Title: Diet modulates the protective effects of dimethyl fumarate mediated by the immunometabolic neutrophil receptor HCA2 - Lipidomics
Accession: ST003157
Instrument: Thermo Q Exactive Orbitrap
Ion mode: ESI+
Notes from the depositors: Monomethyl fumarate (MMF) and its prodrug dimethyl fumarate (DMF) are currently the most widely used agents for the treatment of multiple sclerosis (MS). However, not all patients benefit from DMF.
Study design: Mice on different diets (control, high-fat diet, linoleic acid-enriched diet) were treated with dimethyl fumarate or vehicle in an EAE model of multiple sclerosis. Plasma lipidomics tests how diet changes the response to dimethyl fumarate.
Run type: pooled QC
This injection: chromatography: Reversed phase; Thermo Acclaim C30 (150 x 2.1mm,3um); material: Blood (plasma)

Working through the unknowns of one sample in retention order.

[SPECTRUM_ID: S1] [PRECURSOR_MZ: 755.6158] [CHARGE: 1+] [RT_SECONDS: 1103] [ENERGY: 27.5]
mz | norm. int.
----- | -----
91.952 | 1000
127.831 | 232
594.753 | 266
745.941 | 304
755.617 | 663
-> Ion formula C46H84NaO6+; adduct and structure open. Another ion of the same compound would help confirm this. Some main peaks are unassigned, so the spectrum may be mixed.

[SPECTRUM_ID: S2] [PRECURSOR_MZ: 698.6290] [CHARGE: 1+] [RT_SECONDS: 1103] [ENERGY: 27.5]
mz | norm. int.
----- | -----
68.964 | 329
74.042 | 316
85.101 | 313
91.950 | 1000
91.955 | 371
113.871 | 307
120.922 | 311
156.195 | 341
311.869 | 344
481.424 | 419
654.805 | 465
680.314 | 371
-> Tentative composition C42H84NO6+. Some main peaks are unassigned, so the spectrum may be mixed.

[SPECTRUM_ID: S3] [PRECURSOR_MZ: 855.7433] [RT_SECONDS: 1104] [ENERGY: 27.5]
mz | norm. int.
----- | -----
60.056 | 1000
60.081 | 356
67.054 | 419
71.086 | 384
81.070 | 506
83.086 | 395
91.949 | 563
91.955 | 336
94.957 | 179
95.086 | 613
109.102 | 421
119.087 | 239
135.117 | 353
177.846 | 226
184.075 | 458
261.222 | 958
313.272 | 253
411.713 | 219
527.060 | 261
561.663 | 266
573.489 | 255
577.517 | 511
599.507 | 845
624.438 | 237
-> Low-mass fragments fit 135.117 C10H15+, 119.087 C9H11+, 109.102 C8H13+, 95.086 C7H11+, 83.086 C6H11+, 81.070 C6H9+, 71.086 C5H11+, 67.054 C5H7+, 60.081 C3H10N+. Formula: undetermined. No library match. The spectrum may be mixed.
